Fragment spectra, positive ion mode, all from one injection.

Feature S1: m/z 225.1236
(84.0807,0.378) <C5H10N+>,
(86.0964,0.264) <C5H12N+>,
(103.0545,0.497) <C8H7+>,
(118.0656,0.228) <C8H8N+>,
(119.0501,0.256) <C8H7O+>,
(120.0808,1.000) <C8H10N+>,
(121.9937,0.245),
(130.0674,0.215),
(130.0835,0.424),
(134.0969,0.350) <C9H12N+ (C2H5NO3 lost)>,
(136.0754,0.224) <C8H10NO+ (C3H7NO2 lost)>,
(140.0054,0.473),
(144.0785,0.224),
(161.1096,0.193)
Result: Ion formula probably C11H17N2O3+. Estimated probability 0.69. It comes off at 2.0 min.

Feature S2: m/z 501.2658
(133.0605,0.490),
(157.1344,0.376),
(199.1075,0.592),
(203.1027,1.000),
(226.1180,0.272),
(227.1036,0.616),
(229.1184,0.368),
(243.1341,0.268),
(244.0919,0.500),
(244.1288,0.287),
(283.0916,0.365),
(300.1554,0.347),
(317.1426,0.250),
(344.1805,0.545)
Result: Unknown. It comes off at 2.2 min.

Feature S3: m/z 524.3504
(116.0726,0.115) <C5H10NO2+>,
(169.1362,1.000),
(170.1391,0.080),
(183.1527,0.149),
(185.1667,0.205) <C10H21N2O+>,
(197.1315,0.647) <C15H17+>,
(211.1471,0.202) <C16H19+>,
(213.1256,0.073),
(213.1624,0.213),
(215.1422,0.381) <C15H19O+>,
(229.1571,0.135),
(310.2156,0.198) <C16H28N3O3+>,
(312.1944,0.143) <C15H26N3O4+>,
(326.2103,0.082) <C16H28N3O4+>
Result: C26H46N5O6+; most likely C26H45N5O6 as [M+H]+. No structure assigned. Estimated probability 0.97. It comes off at 3.4 min.
Candidates for C26H45N5O6 [M+H]+, with the chance of each: CC(C)CC(NC(=O)C(N)C(C)C)C(=O)N1CCCC1C(=O)NC(C(=O)N1CCCC1C(=O)O)C(C)C (45%); CCC(C)C(NC(=O)C(N)C(C)C)C(=O)N1CCCC1C(=O)NC(C(=O)N1CCCC1C(=O)O)C(C)C (in silico) (5%); none of these (50%)

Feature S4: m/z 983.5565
(197.1286,0.074) <C10H17N2O2+>,
(263.1395,0.084),
(296.1967,0.156),
(360.1921,1.000),
(361.1946,0.205),
(395.2652,0.104),
(459.2597,0.070),
(508.2790,0.070),
(525.3029,0.144),
(606.3615,0.154),
(607.3534,0.065),
(624.3718,0.437),
(625.3741,0.141),
(983.5579,0.227) <precursor>
Result: C48H75N10O12+; most likely C48H74N10O12 as [M+H]+. No structure assigned. A better scan would help confirm this. Estimated probability 0.76. It comes off at 4.0 min.

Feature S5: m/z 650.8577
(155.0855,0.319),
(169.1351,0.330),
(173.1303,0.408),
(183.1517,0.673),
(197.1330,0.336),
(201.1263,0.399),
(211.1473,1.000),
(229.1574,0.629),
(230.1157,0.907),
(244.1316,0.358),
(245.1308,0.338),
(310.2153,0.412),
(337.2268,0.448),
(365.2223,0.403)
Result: No confident match or formula. It comes off at 4.2 min.

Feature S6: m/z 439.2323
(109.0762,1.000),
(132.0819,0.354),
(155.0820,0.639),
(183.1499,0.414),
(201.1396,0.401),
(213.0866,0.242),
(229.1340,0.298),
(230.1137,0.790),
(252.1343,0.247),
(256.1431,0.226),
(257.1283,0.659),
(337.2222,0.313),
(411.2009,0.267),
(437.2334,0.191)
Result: Neutral losses: C2H4 to 411.2009. It comes off at 4.3 min.

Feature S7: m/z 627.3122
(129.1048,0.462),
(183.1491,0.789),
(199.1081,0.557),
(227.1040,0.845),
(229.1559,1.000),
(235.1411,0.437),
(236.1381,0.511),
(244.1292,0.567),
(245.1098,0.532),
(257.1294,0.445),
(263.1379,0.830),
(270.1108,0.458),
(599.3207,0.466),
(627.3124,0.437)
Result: Neutral losses: CO to 599.3207. It comes off at 4.5 min.

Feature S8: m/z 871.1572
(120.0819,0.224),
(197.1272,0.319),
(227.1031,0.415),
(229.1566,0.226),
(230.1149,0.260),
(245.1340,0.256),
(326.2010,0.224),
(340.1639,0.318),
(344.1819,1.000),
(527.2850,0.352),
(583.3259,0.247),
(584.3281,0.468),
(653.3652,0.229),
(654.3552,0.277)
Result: Unassigned. It comes off at 4.6 min.

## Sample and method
Source given for the study: environmental samples
MS platform: maXis
Preparation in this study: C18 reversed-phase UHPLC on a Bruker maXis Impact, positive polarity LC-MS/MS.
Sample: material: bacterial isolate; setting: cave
Dataset: Cave Bacteria Metabolic Profiling
Tags: Cave Bacteria
